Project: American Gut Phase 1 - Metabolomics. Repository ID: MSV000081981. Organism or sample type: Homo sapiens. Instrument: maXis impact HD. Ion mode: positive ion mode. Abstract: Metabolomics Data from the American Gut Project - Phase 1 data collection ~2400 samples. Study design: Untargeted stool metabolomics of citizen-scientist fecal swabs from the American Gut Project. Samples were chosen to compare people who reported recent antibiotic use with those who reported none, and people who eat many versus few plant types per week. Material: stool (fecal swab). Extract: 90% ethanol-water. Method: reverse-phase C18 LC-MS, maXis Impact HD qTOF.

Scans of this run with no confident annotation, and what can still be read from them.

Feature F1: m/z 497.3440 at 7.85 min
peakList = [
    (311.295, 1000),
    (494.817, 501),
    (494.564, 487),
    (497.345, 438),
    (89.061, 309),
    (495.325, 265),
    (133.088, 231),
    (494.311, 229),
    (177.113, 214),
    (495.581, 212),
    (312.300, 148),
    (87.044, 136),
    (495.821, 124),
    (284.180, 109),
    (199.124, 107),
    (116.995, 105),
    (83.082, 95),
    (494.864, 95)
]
Ion formula probably C28H49O7+. A better scan would help confirm this.

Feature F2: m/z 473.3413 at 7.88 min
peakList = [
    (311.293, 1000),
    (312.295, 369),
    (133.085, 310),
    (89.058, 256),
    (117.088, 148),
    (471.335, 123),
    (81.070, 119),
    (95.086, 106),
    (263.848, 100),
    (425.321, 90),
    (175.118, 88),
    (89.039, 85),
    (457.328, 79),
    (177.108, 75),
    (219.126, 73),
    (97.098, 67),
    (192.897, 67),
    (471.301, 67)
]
Tentatively Phylloquinone, CC(=CCC1=C(C)C(=O)c2ccccc2C1=O)CCCC(C)CCCC(C)CCCC(C)C or a related isomer (C31H46O2, [M+Na]+). A better scan would help confirm this. Estimated probability 0.52.
Ranked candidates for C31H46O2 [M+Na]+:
  Phylloquinone, CC(=CCC1=C(C)C(=O)c2ccccc2C1=O)CCCC(C)CCCC(C)CCCC(C)C 0.52
  something else 0.48
Peaks:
  81.070 = C6H9+
  89.039 = C7H5+
  95.086 = C7H11+
  311.293 = C20H39O2+

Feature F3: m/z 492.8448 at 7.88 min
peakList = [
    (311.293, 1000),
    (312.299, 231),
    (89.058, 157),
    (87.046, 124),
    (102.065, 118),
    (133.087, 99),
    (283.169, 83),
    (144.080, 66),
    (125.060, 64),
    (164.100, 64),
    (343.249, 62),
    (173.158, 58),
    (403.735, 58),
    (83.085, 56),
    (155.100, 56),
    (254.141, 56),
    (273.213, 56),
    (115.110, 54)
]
Low-mass fragments fit 125.060 C7H9O2+, 102.065 C3H8N3O+, 83.085 C6H11+.

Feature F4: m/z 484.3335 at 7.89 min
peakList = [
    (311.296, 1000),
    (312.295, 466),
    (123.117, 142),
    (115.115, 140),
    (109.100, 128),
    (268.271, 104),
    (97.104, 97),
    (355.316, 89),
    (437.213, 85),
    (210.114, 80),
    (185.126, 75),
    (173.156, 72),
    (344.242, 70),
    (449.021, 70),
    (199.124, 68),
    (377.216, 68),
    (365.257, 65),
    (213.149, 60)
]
Low-mass fragments fit 123.117 C9H15+.

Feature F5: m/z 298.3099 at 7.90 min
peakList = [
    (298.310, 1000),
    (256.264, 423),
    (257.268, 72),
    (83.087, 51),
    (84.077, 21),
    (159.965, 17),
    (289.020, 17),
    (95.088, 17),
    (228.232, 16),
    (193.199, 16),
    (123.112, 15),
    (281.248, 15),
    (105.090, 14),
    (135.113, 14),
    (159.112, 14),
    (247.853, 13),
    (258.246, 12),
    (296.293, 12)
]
Likely formula C19H39NO ([M+H]+, ion C19H40NO+). A better scan would help confirm this. Estimated probability 0.86.
Peaks:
  256.264 = C16H34NO+
  298.310 = precursor

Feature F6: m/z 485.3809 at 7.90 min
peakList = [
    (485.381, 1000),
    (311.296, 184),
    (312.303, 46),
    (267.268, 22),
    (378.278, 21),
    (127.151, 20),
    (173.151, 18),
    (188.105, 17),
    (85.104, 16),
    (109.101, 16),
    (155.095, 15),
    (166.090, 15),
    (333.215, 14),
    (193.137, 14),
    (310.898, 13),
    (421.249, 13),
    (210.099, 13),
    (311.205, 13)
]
Ion formula probably C28H53O6+. A better scan would help confirm this.

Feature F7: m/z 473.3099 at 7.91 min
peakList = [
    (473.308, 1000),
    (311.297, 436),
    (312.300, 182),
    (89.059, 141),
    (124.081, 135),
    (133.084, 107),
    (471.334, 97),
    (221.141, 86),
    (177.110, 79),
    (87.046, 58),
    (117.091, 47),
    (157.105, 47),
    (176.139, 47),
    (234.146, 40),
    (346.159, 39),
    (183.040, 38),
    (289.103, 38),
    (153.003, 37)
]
Ion formula probably C25H45O8+. A better scan would help confirm this.

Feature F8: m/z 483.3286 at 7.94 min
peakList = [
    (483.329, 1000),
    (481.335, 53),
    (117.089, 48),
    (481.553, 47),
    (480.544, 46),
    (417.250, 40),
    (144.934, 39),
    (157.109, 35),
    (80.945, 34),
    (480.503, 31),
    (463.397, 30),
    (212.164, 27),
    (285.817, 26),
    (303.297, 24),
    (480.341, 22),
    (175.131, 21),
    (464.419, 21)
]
Ion formula probably C25H48NaO7+. Another ion of the same compound would help confirm this.

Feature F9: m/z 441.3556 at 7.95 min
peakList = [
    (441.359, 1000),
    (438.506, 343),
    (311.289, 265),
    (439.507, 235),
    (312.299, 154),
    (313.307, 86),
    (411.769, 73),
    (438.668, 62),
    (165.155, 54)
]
Ion formula probably C26H49O5+. A better scan would help confirm this.

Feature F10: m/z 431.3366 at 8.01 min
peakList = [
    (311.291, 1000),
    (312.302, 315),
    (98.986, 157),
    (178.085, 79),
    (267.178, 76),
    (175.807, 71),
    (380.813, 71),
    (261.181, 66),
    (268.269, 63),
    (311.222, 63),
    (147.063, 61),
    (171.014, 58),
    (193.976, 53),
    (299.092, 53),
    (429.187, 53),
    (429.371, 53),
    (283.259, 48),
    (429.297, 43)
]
Ion formula probably C24H47O6+. A better scan would help confirm this. Some main peaks are unassigned, so the spectrum may be mixed.

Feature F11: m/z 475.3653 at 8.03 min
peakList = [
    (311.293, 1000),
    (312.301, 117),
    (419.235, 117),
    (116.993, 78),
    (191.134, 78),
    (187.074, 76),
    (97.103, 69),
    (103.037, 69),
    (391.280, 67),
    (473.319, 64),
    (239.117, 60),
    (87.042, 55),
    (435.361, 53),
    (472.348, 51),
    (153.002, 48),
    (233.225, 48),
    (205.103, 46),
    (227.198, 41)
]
Ion formula probably C26H51O7+. A better scan would help confirm this. Estimated probability 0.88.
Peaks:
  153.002 = C3H5O7+
  187.074 = C12H11O2+
  233.225 = C17H29+
  311.293 = C20H39O2+

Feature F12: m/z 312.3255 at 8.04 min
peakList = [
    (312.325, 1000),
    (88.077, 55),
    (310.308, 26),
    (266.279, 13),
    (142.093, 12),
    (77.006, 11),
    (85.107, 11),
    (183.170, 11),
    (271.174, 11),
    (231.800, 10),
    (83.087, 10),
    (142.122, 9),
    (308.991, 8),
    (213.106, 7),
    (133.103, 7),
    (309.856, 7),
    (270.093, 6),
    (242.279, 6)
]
Composition C20H42NO+; not identified further. A better scan would help confirm this.

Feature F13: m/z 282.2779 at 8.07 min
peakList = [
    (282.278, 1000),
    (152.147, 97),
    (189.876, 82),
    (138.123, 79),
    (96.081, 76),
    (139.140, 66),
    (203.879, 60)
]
Ion formula probably C18H36NO+. A better scan would help confirm this.

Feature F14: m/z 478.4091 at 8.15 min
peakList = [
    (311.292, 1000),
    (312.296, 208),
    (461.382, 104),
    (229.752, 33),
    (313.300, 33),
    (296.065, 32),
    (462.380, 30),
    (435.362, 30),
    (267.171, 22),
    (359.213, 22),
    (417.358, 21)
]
Composition C26H56NO6+; not identified further. Some main peaks are unassigned, so the spectrum may be mixed.

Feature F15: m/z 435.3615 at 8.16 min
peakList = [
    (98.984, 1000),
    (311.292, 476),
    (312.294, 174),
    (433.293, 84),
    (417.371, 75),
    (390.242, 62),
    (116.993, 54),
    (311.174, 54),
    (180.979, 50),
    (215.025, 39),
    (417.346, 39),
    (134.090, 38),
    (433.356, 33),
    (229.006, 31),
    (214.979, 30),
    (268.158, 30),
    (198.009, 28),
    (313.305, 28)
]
Tentatively didodecyl hydrogen phosphate, CCCCCCCCCCCCOP(=O)(O)OCCCCCCCCCCCC or a related isomer (C24H51O4P, [M+H]+). Estimated probability 0.63.
Ranked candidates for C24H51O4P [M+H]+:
  didodecyl hydrogen phosphate, CCCCCCCCCCCCOP(=O)(O)OCCCCCCCCCCCC 0.63
  Tris(2-ethylhexyl)phosphate, CCCCC(CC)COP(=O)(OCC(CC)CCCC)OCC(CC)CCCC 0.05
  something else 0.32
Peaks:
  98.984 = H4O4P+

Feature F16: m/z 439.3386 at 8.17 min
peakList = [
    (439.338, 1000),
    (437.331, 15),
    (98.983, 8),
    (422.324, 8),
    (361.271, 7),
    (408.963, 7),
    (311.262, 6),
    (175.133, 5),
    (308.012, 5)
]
Ion formula probably C24H48NaO5+. Another ion of the same compound would help confirm this.

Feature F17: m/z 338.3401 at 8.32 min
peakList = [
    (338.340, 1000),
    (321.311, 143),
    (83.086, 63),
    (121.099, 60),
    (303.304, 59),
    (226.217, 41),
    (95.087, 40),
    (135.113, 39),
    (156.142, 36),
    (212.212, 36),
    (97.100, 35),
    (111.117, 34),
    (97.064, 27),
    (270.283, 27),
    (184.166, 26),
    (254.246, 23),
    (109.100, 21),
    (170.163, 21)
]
Ion formula probably C22H44NO+.

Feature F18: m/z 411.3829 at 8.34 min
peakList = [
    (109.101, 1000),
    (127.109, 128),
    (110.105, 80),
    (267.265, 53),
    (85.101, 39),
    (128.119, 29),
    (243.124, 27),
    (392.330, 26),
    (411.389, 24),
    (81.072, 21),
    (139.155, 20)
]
Likely formula C26H50O3 ([M+H]+, ion C26H51O3+). A better scan would help confirm this. Estimated probability 0.76.
Peaks:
  109.101 = C8H13+

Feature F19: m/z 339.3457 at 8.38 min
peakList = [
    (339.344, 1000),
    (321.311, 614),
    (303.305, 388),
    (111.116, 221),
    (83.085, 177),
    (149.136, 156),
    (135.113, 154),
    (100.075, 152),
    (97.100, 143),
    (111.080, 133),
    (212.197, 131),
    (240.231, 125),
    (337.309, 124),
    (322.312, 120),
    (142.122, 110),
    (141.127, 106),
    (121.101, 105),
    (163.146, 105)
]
Ion formula probably C22H44NO+. The selected precursor is its M+1 isotope peak.

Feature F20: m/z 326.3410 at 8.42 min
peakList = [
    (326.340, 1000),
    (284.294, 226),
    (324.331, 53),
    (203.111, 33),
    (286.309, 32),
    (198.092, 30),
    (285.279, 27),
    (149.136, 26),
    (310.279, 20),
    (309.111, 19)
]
Ion formula probably C21H44NO+. Estimated probability 0.79.
Ranked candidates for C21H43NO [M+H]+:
  N-propan-2-yloctadecanamide, CCCCCCCCCCCCCCCCCC(=O)NC(C)C 0.14
  16-methyl-N-propan-2-ylheptadecanamide, CC(C)CCCCCCCCCCCCCCC(=O)NC(C)C 0.03
  something else 0.83
Peaks:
  284.294 = C18H38NO+
  286.309 = C18H40NO+
  326.340 = precursor

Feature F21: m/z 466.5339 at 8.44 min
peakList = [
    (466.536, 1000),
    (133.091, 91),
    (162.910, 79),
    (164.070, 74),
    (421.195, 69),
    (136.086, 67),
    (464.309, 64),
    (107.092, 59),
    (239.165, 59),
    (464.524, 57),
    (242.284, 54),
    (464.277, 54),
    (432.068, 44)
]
Ion formula probably C32H68N+. A better scan would help confirm this.

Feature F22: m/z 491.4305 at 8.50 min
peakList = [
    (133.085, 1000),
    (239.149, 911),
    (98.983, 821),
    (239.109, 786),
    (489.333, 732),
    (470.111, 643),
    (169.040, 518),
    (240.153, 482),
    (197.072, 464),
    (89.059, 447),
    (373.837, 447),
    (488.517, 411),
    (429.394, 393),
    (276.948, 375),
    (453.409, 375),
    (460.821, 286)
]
Composition C28H59O6+; not identified further. A better scan would help confirm this.

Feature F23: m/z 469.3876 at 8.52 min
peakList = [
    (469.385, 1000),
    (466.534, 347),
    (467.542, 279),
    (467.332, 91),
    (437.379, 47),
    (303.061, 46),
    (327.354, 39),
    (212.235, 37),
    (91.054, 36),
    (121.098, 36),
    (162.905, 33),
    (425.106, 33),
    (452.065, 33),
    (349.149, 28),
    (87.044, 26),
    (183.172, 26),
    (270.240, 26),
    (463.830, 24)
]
Ion formula probably C26H54NaO5+. Another ion of the same compound would help confirm this.

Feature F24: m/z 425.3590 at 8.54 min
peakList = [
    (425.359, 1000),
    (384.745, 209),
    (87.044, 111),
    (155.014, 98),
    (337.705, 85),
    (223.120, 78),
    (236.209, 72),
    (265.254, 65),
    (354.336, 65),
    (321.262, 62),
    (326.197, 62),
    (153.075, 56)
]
Ion formula probably C24H50NaO4+. Another ion of the same compound would help confirm this.

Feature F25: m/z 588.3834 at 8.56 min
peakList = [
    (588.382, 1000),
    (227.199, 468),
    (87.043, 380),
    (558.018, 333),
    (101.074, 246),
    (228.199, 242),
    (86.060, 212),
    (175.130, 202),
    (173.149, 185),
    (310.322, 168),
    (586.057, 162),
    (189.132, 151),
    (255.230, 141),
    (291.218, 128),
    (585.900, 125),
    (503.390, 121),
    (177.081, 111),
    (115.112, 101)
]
Low-mass fragments fit 87.043 C4H7O2+, 86.060 C4H8NO+.
